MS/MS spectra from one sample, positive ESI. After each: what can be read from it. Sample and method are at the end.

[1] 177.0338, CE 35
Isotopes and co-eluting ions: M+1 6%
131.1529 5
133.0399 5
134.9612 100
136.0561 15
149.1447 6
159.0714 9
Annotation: Reads as inorganic or metal-containing ion. This scan alone may not settle the call. tR 5.1 min.

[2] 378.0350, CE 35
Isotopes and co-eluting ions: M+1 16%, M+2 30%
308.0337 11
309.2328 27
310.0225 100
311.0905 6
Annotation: Reads as inorganic or metal-containing ion. This scan alone may not settle the call. tR 5.0 min.

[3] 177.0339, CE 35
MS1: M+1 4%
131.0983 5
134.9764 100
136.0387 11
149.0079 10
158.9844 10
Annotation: Reads as inorganic or metal-containing ion. tR 5.0 min.

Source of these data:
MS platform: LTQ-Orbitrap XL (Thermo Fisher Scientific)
Sample metadata: blank injection
Study: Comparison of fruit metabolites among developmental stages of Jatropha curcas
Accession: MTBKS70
